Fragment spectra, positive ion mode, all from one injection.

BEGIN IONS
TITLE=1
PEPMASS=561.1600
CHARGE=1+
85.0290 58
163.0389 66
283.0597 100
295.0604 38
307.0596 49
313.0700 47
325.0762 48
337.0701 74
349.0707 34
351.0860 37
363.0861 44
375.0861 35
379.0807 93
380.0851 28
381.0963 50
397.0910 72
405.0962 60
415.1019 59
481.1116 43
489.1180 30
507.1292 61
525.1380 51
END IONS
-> [M+H]+ of C27H28O13; probably cassiaoccidentalin A, CC1OC(c2c(O)cc3oc(-c4ccc(O)cc4)cc(=O)c3c2O)C(OC2OC(C)C(O)C(O)C2O)C(=O)C1O or a near isomer. Class: Flavonoids. Retention 196 s.
Fragment ions: 525.1380 C27H25O11+ loss of 2 H2O; 507.1292 C27H23O10+ loss of 3 H2O; 489.1180 C27H21O9+ loss of H8O4; 481.1116 C25H21O10+ loss of C2H8O3; 415.1019 C21H19O9+; 397.0910 C21H17O8+; 381.0963 C21H17O7+; 379.0807 C21H15O7+; 363.0861 C21H15O6+; 351.0860 C20H15O6+; 349.0707 C20H13O6+; 337.0701 C19H13O6+; 325.0762 C11H17O11+; 313.0700 C17H13O6+; 307.0596 C18H11O5+; 295.0604 C17H11O5+; 283.0597 C16H11O5+; 163.0389 C9H7O3+; 85.0290 C4H5O2+

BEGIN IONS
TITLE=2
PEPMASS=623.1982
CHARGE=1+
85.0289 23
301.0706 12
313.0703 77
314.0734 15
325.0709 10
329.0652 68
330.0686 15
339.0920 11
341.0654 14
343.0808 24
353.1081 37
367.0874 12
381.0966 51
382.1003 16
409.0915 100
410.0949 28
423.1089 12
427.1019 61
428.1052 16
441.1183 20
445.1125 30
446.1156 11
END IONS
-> Likely formula C29H34O15 ([M+H]+, ion C29H35O15+). Retention 200 s.
Fragment ions: 445.1125 C22H21O10+; 441.1183 C23H21O9+; 427.1019 C22H19O9+; 381.0966 C21H17O7+; 367.0874 C13H19O12+; 353.1081 C13H21O11+; 343.0808 C18H15O7+; 341.0654 C18H13O7+; 339.0920 C12H19O11+; 329.0652 C17H13O7+; 325.0709 C18H13O6+; 313.0703 C17H13O6+; 301.0706 C16H13O6+; 85.0289 C4H5O2+

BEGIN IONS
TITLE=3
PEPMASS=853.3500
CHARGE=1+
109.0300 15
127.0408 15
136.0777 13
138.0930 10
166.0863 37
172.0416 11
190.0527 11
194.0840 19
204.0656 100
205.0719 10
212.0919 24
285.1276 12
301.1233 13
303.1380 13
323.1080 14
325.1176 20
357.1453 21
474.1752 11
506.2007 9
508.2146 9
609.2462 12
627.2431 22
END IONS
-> Best ion formula, uncertain: C42H53N4O15+. Class: Tetrapyrroles and derivatives. Retention 187 s.
Fragment ions: 609.2462 C32H37N2O10+; 357.1453 C19H21N2O5+; 325.1176 C18H17N2O4+; 303.1380 C21H19O2+; 285.1276 C21H17O+; 212.0919 C10H14NO4+; 204.0656 C11H10NO3+; 194.0840 C13H10N2+•; 166.0863 C9H12NO2+

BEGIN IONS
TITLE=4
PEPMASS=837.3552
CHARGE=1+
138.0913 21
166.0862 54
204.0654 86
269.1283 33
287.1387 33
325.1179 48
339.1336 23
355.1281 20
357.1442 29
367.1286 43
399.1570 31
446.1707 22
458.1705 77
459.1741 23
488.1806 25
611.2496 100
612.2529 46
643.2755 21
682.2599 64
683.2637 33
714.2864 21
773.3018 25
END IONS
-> Best ion formula, uncertain: C42H53N4O14+. Retention 194 s.
Fragment ions: 773.3018 C40H45N4O12+ loss of C2H8O2; 714.2864 C35H44N3O13+; 682.2599 C34H40N3O12+; 458.1705 C26H24N3O5+; 446.1707 C25H24N3O5+; 399.1570 C21H23N2O6+; 367.1286 C20H19N2O5+; 357.1442 C19H21N2O5+; 355.1281 C19H19N2O5+; 339.1336 C19H19N2O4+; 325.1179 C18H17N2O4+; 287.1387 C16H19N2O3+; 269.1283 C16H17N2O2+; 204.0654 C11H10NO3+; 166.0862 C9H12NO2+; 138.0913 C8H12NO+

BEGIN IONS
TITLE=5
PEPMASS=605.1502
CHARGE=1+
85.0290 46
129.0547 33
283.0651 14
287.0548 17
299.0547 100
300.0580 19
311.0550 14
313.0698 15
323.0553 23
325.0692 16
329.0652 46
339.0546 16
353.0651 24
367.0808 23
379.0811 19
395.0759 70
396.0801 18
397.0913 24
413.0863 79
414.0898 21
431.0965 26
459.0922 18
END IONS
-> Likely formula C28H28O15 ([M+H]+, ion C28H29O15+). Class: Flavonoids. Retention 192 s.
Fragment ions: 459.0922 C22H19O11+; 431.0965 C21H19O10+; 413.0863 C21H17O9+; 397.0913 C21H17O8+; 395.0759 C21H15O8+; 379.0811 C21H15O7+; 367.0808 C20H15O7+; 353.0651 C19H13O7+; 329.0652 C17H13O7+; 323.0553 C18H11O6+; 313.0698 C17H13O6+; 311.0550 C17H11O6+; 299.0547 C16H11O6+; 287.0548 C15H11O6+; 129.0547 C6H9O3+; 85.0290 C4H5O2+

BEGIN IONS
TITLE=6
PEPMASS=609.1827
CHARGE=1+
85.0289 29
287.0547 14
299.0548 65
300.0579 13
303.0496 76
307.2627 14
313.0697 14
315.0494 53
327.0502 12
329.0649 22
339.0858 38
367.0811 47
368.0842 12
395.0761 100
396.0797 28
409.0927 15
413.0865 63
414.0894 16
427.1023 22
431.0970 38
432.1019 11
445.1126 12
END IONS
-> Ion formula C28H33O15+; adduct and structure open. Class: Flavonoids. Retention 205 s.
Fragment ions: 445.1126 C22H21O10+; 431.0970 C21H19O10+; 427.1023 C22H19O9+; 413.0865 C21H17O9+; 367.0811 C20H15O7+; 339.0858 C19H15O6+; 329.0649 C17H13O7+; 327.0502 C17H11O7+; 315.0494 C16H11O7+; 313.0697 C17H13O6+; 303.0496 C15H11O7+; 299.0548 C16H11O6+; 287.0547 C15H11O6+; 85.0289 C4H5O2+

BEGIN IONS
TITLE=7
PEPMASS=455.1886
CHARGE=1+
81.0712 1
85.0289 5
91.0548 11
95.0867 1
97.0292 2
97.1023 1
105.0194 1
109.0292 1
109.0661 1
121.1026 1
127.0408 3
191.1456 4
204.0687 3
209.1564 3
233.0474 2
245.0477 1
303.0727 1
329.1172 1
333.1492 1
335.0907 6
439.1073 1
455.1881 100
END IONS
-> Best ion formula, uncertain: C20H32NaO10+. Another ion of the same compound would help confirm this. Retention 192 s.

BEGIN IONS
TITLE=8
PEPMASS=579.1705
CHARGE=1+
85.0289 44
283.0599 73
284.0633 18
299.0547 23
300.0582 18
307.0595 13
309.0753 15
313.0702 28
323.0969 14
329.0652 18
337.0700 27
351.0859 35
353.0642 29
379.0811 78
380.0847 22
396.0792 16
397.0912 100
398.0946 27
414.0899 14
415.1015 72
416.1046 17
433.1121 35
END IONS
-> Tentatively isovitexin 2''-O-rhamnoside, CC1OC(OC2C(c3c(O)cc4oc(-c5ccc(O)cc5)cc(=O)c4c3O)OC(CO)C(O)C2O)C(O)C(O)C1O or a related isomer (C27H30O14, [M+H]+). Retention 189 s.
Fragment ions: 433.1121 C21H21O10+; 415.1015 C21H19O9+; 397.0912 C21H17O8+; 351.0859 C20H15O6+; 337.0700 C19H13O6+; 329.0652 C17H13O7+; 323.0969 C12H19O10+; 313.0702 C17H13O6+; 309.0753 C18H13O5+; 307.0595 C18H11O5+; 299.0547 C16H11O6+; 283.0599 C16H11O5+; 85.0289 C4H5O2+

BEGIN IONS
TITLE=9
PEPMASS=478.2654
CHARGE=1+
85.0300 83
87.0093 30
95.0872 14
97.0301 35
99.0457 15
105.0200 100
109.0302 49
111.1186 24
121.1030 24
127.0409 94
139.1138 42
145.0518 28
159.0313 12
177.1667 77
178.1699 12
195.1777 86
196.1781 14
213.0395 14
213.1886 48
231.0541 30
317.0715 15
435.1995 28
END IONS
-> Best ion formula, uncertain: C22H40NO10+. A better scan would help confirm this. Much of the strong signal is not assigned to this ion. Retention 188 s.

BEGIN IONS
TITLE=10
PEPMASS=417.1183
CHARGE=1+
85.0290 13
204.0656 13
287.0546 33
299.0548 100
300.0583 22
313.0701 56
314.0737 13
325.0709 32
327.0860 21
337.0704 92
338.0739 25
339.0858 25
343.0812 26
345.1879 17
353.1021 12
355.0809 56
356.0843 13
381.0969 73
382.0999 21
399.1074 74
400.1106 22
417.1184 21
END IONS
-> Tentatively CC1OC(c2c(O)cc(O)c3c(=O)cc(-c4ccc(O)c(O)c4)oc23)CC(O)C1O or a related isomer (C21H20O9, [M+H]+). Class: Flavonoids. Retention 202 s.
Fragment ions: 417.1184 precursor; 399.1074 C21H19O8+ loss of H2O; 381.0969 C21H17O7+ loss of 2 H2O; 355.0809 C19H15O7+ loss of C2H6O2; 353.1021 C20H17O6+ loss of CH2O2 + H2O; 343.0812 C18H15O7+ loss of C3H6O2; 339.0858 C19H15O6+ loss of C2H6O3; 337.0704 C19H13O6+ loss of C2H8O3; 327.0860 C18H15O6+ loss of C3H6O3; 325.0709 C18H13O6+ loss of C3H8O3; 313.0701 C17H13O6+; 299.0548 C16H11O6+; 287.0546 C15H11O6+; 85.0290 C4H5O2+
Candidates for C21H20O9 [M+H]+, with the chance of each: CC1OC(c2c(O)cc(O)c3c(=O)cc(-c4ccc(O)c(O)c4)oc23)CC(O)C1O, p=0.13; CC1OC(c2c(O)cc3oc(-c4ccc(O)c(O)c4)cc(=O)c3c2O)CC(O)C1O, p=0.04; something else, p=0.83

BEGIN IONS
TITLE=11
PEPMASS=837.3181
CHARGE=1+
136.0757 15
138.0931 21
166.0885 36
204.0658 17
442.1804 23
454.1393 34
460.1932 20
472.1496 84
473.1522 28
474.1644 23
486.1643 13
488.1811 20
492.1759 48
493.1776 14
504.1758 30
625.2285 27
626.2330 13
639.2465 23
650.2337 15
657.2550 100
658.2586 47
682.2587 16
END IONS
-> Likely formula C41H48N4O15 ([M+H]+, ion C41H49N4O15+). A better scan would help confirm this. Retention 186 s.
Fragment ions: 650.2337 C33H36N3O11+; 504.1758 C27H26N3O7+; 492.1759 C26H26N3O7+; 488.1811 C27H26N3O6+; 486.1643 C24H26N2O9+•; 474.1644 C23H26N2O9+•; 472.1496 C26H22N3O6+; 454.1393 C26H20N3O5+; 442.1804 C31H24NO2+; 204.0658 C11H10NO3+; 136.0757 C8H10NO+

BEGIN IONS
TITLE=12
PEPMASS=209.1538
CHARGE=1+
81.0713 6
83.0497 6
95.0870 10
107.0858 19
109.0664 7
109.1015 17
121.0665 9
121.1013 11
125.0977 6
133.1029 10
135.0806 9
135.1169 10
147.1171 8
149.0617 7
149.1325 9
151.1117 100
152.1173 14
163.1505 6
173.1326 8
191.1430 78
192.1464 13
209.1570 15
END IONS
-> Likely formula C13H20O2 ([M+H]+, ion C13H21O2+). Retention 204 s.
Fragment ions: 191.1430 C13H19O+ loss of H2O; 173.1326 C13H17+ loss of 2 H2O; 151.1117 C10H15O+ loss of C3H6O; 149.1325 C11H17+ loss of C2H4O2; 147.1171 C11H15+ loss of C2H6O2; 135.1169 C10H15+ loss of C3H6O2; 135.0806 C9H11O+ loss of C4H10O; 121.1013 C9H13+ loss of C4H8O2; 109.1015 C8H13+; 107.0858 C8H11+; 83.0497 C5H7O+
Candidates for C13H20O2 [M+H]+, with the chance of each: CC(=O)C=CC12OC1(C)CCCC2(C)C, p=0.11; 3,3,5-trimethyl-4-[(E)-3-oxobut-1-enyl]cyclohexan-1-one, CC(=O)C=CC1C(C)CC(=O)CC1(C)C, p=0.06; something else, p=0.83

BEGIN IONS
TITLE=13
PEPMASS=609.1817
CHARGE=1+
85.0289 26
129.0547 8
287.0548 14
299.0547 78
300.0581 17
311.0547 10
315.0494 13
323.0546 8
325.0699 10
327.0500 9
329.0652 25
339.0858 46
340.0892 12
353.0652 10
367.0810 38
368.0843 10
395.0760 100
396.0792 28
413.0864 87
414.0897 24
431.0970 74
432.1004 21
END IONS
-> Likely formula C28H32O15 ([M+H]+, ion C28H33O15+). Retention 192 s.
Fragment ions: 431.0970 C21H19O10+; 413.0864 C21H17O9+; 367.0810 C20H15O7+; 353.0652 C19H13O7+; 339.0858 C19H15O6+; 329.0652 C17H13O7+; 327.0500 C17H11O7+; 325.0699 C18H13O6+; 323.0546 C18H11O6+; 315.0494 C16H11O7+; 311.0547 C17H11O6+; 299.0547 C16H11O6+; 287.0548 C15H11O6+; 129.0547 C6H9O3+; 85.0289 C4H5O2+

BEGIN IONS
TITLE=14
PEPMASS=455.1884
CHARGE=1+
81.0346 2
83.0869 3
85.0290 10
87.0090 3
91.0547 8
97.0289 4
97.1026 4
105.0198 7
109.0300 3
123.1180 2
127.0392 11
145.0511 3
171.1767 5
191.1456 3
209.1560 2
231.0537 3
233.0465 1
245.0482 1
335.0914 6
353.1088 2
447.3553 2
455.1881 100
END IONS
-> Best ion formula, uncertain: C20H32NaO10+. Another ion of the same compound would help confirm this. Retention 199 s.

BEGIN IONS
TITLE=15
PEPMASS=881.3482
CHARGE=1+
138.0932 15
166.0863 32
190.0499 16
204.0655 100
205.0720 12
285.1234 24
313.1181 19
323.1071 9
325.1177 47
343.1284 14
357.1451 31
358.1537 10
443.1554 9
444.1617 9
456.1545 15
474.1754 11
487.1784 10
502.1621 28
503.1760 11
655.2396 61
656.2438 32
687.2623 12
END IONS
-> Best ion formula, uncertain: C43H53N4O16+. A better scan would help confirm this. Retention 202 s.
Fragment ions: 502.1621 C27H24N3O7+; 358.1537 C19H22N2O5+•; 357.1451 C19H21N2O5+; 343.1284 C18H19N2O5+; 325.1177 C18H17N2O4+; 323.1071 C23H15O2+; 313.1181 C17H17N2O4+; 285.1234 C16H17N2O3+; 204.0655 C11H10NO3+; 190.0499 C10H8NO3+; 166.0863 C9H12NO2+
Candidates for C43H52N4O16 [M+H]+, with the chance of each: COC(=O)C1C(=O)c2c([nH]c(Cc3[nH]c(C=O)c(C)c3CCOC3OC(COC(C)=O)C(O)C(O)C3O)c2C)C1c1[nH]c(C=C2NC(=O)C(C(O)CO)=C2C)c(C)c1CCC(=O)O (in silico), p=0.06; COC(=O)C1C(=O)c2c([nH]c(Cc3[nH]c(C=O)c(C)c3CCOC3OC(CO)C(O)C(O)C3O)c2C)C1c1[nH]c(C=C2NC(=O)C(C(CO)OC(C)=O)=C2C)c(C)c1CCC(=O)O (in silico), p=0.04; something else, p=0.90

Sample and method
Source: Zea mays
MS platform: Q-Exactive
Method: Q-Exactive LC-MS/MS
Health: healthy
Study: 3D-Maize I
Accession: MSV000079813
